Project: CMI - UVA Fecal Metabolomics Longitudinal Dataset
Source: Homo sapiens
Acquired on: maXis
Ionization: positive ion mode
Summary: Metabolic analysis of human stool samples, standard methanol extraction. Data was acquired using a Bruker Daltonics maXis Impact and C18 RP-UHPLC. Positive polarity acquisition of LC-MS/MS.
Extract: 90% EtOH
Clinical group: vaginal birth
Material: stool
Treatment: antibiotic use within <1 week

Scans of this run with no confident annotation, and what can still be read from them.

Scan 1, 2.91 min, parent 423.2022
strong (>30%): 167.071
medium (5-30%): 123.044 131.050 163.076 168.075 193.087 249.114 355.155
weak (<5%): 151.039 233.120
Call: [M+H]+ of C22H30O8; best candidate, uncertain: 5,5'-Dimethoxysecoisolariciresinol, COc1cc(CC(CO)C(CO)Cc2cc(OC)c(O)c(OC)c2)cc(OC)c1O. Likely class: Dibenzylbutane lignans.
Peak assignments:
- 123.044 = C7H7O2+
- 131.050 = C9H7O+
- 163.076 = C10H11O2+
- 167.071 = C9H11O3+
- 193.087 = C11H13O3+
- 355.155 = C21H23O5+
Chance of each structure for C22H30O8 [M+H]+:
- 5,5'-Dimethoxysecoisolariciresinol, COc1cc(CC(CO)C(CO)Cc2cc(OC)c(O)c(OC)c2)cc(OC)c1O, p=53%
- COc1cc(CC(O)C(O)CC(O)CCc2cc(OC)c(O)c(OC)c2)ccc1O, p=4%
- not listed, p=43%

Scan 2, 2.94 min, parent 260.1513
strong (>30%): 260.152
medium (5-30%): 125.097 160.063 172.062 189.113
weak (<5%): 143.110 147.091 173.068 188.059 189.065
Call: Likely 1,N6-Hydroxy-epoxyoctenal-adenine, CCCCCC(O)c1cnc2c3[nH]cnc3ncn12 (C13H17N5O, [M+H]+). Likely class: Imidazopyrimidines. This scan alone may not settle the call.
Peak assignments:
- 125.097 = C8H13O+
- 160.063 = C7H6N5+ (*c1cnc2c3[nH]cnc3ncn12)
- 172.062 = C8H6N5+
- 189.065 = C8H7N5O+•
- 189.113 = C10H13N4+
- 260.152 = C13H18N5O+ (precursor)
Chance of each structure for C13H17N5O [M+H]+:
- 1,N6-Hydroxy-epoxyoctenal-adenine, CCCCCC(O)c1cnc2c3[nH]cnc3ncn12, p=71%
- not listed, p=29%

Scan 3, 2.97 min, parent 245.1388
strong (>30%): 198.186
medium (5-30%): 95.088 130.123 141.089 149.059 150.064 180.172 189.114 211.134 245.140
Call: Formula: undetermined. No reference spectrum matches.

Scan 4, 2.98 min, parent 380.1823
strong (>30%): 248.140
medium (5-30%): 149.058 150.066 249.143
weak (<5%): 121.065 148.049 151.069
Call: Likely CCCCCC(=O)Cc1cnc2ccn(C3OC(CO)C(O)C3O)c(=O)n12 (C18H25N3O6, [M+H]+).
Peak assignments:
- 150.066 = C7H8N3O+
- 248.140 = C13H18N3O2+ (*n1ccc2ncc(CC(=O)CCCCC)n2c1=O)
Chance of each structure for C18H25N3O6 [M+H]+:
- CCCCCC(=O)Cc1cnc2ccn(C3OC(CO)C(O)C3O)c(=O)n12, p=76%
- not listed, p=24%

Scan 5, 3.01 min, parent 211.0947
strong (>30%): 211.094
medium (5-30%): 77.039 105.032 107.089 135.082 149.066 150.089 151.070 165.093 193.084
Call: Best ion formula, uncertain: C9H16NaO4+. This scan alone may not settle the call.

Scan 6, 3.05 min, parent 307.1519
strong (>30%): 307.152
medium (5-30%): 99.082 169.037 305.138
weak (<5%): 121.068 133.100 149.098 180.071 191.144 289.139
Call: Best ion formula, uncertain: C15H24NaO5+.

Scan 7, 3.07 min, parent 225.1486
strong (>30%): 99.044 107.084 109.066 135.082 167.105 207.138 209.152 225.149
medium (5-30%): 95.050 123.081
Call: The ion is C13H21O3+.

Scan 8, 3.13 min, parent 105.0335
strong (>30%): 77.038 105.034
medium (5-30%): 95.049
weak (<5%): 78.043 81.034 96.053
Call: The ion is C7H5O+. This scan alone may not settle the call.
Peak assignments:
- 77.038 = C6H5+
- 105.034 = C7H5O+ (precursor)
Chance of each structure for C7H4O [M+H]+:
- bicyclo[3.1.0]hexa-1,3,5-triene-2-carbaldehyde, O=Cc1ccc2cc1-2, p=6%
- bicyclo[2.2.1]hepta-1(6),3,5-trien-2-one, O=C1C=C2C=C=C1C2, p=4%
- hept-1-en-3,5-diyn-1-one, CC#CC#CC=C=O, p=3%
- not listed, p=87%

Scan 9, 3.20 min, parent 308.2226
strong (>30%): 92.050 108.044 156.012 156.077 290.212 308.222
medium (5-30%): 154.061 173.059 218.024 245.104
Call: Likely formula C18H29NO3 ([M+H]+, ion C18H30NO3+).

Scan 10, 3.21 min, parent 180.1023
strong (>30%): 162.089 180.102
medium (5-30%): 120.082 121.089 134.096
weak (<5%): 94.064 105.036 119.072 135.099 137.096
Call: The ion is C10H14NO2+.

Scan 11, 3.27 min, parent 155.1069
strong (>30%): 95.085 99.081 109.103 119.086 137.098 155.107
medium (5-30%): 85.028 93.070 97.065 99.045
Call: Likely formula C9H14O2 ([M+H]+, ion C9H15O2+). This scan alone may not settle the call.
Peak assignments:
- 85.028 = C4H5O2+
- 93.070 = C7H9+
- 95.085 = C7H11+
- 97.065 = C6H9O+
- 99.045 = C5H7O2+
- 99.081 = C6H11O+
- 119.086 = C9H11+
- 155.107 = C9H15O2+ (precursor)
Chance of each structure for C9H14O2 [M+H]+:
- 5-pent-1-enyloxolan-2-one, CCCC=CC1CCC(=O)O1, p=13%
- 5-(3-methylbut-1-enyl)oxolan-2-one, CC(C)C=CC1CCC(=O)O1, p=4%
- not listed, p=83%

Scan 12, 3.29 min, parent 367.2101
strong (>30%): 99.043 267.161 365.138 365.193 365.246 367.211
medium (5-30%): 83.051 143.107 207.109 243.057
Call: Best ion formula, uncertain: C18H32NaO6+. This scan alone may not settle the call.

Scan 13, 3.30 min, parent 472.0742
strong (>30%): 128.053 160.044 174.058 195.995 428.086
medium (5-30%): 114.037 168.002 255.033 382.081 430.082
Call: Best ion formula, uncertain: C19H20ClFN3O6S+.
Peak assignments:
- 114.037 = C5H8NS+
- 128.053 = C6H10NS+
- 160.044 = C6H10NO2S+
- 174.058 = C7H12NO2S+
- 382.081 = C16H17ClN3O6+
- 428.086 = C18H20ClFN3O4S+

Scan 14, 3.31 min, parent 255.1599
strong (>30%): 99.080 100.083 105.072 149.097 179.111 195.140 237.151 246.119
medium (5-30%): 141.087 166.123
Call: Best ion formula, uncertain: C14H23O4+. This scan alone may not settle the call. Much of the strong signal is not assigned to this ion.

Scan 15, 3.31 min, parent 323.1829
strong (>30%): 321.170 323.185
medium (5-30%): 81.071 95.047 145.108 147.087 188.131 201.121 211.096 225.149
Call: Formula: undetermined. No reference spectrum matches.

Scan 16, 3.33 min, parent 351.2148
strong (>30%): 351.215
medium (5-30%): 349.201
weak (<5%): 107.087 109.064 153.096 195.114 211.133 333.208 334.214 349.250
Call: Best ion formula, uncertain: C18H32NaO5+. This ion alone may not settle the call.

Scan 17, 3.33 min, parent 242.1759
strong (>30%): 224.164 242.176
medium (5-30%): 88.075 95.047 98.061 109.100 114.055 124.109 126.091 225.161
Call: Best ion formula, uncertain: C13H24NO3+.

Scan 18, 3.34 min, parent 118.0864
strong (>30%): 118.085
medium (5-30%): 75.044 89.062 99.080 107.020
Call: The ion is C5H12NO2+.

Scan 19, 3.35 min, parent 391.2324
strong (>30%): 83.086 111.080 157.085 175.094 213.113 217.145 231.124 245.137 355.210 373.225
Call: Best ion formula, uncertain: C19H35O8+. This scan alone may not settle the call.

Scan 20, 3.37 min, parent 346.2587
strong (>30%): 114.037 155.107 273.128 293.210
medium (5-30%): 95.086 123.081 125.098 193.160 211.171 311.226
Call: The ion is C18H36NO5+. This scan alone may not settle the call.

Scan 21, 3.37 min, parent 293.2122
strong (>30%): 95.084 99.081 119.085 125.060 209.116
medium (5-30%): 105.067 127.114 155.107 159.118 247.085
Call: The ion is C18H29O3+. This scan alone may not settle the call.

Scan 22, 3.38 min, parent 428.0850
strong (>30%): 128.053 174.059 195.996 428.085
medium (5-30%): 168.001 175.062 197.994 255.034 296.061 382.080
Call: Likely Cc1onc(-c2c(F)cccc2Cl)c1C(=O)NCC1NC(C(=O)O)C(C)(C)S1 (C18H19ClFN3O4S, [M+H]+).
Peak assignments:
- 128.053 = C6H10NS+
- 168.001 = C8H4ClFN+
- 174.059 = C7H12NO2S+ (*CC1NC(C(=O)O)C(C)(C)S1)
- 255.034 = C11H9ClFN2O2+ (*NC(=O)c1c(-c2c(F)cccc2Cl)noc1C)
- 382.080 = C17H18ClFN3O2S+
- 428.085 = C18H20ClFN3O4S+ (precursor)
Chance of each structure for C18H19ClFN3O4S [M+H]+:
- Cc1onc(-c2c(F)cccc2Cl)c1C(=O)NCC1NC(C(=O)O)C(C)(C)S1, p=74%
- not listed, p=26%

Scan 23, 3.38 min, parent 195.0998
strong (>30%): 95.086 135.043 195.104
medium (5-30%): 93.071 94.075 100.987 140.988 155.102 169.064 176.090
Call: Formula: undetermined. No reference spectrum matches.

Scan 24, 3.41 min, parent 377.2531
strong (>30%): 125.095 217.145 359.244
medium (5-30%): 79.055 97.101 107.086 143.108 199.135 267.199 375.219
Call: Best ion formula, uncertain: C19H37O7+. This scan alone may not settle the call.

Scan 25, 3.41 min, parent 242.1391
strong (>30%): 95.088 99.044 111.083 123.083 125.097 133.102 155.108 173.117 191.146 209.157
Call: The ion is C12H20NO4+. Much of the strong signal is not assigned to this ion.

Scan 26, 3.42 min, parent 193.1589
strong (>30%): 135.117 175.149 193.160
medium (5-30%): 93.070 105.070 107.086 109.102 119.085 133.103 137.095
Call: Likely formula C13H20O ([M+H]+, ion C13H21O+).
Peak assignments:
- 93.070 = C7H9+
- 105.070 = C8H9+
- 107.086 = C8H11+
- 109.102 = C8H13+
- 119.085 = C9H11+
- 135.117 = C10H15+
- 175.149 = C13H19+
- 193.160 = C13H21O+ (precursor)
Chance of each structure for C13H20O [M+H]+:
- Ionone, CC(=O)C=CC1C(C)=CCCC1(C)C, p=9%
- 1-(3-methyl-6-prop-1-en-2-ylcyclohex-2-en-1-yl)propan-2-one, C=C(C)C1CCC(C)=CC1CC(C)=O, p=5%
- pseudoionone, CC(=O)C=CC=C(C)CCC=C(C)C, p=4%
- not listed, p=82%

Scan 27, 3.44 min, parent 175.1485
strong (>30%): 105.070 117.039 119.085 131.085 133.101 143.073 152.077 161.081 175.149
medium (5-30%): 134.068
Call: Best ion formula, uncertain: C13H19+. Much of the strong signal is not assigned to this ion.

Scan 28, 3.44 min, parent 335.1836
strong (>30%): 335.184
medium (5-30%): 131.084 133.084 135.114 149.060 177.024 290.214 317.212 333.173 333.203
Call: Best ion formula, uncertain: C17H28NaO5+. This spectrum alone may not be enough to confirm it.

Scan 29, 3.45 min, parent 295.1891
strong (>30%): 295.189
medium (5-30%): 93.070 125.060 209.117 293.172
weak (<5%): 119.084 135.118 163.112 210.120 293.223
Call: Small ions: 163.112 C11H15O+, 125.060 C7H9O2+, 93.070 C7H9+. Formula: undetermined. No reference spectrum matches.

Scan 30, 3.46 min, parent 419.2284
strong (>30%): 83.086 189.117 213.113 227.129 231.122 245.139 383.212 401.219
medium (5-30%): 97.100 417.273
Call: Best ion formula, uncertain: C20H35O9+.
Peak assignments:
- 83.086 = C6H11+
- 213.113 = C11H17O4+
- 231.122 = C11H19O5+
- 245.139 = C12H21O5+
- 401.219 = C20H33O8+

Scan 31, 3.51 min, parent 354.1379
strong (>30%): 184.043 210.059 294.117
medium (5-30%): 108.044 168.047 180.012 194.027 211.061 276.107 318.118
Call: Mass differences fit C2H4O2 to 294.117. Small ions: 108.044 C6H6NO+. Formula: undetermined. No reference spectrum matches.

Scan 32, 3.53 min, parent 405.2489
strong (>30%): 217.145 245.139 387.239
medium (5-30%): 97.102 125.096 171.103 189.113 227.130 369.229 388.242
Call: Best ion formula, uncertain: C20H37O8+.
Peak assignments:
- 97.102 = C7H13+
- 125.096 = C8H13O+
- 171.103 = C9H15O3+
- 189.113 = C9H17O4+
- 245.139 = C12H21O5+
- 387.239 = C20H35O7+

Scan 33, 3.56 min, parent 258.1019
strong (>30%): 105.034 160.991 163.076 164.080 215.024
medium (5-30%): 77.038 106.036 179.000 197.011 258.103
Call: Reads as calcium adduct ion (CaC10H20NO4+).

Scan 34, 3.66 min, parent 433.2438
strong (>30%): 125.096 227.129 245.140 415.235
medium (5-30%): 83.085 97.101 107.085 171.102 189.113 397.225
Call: The ion is C21H37O9+.
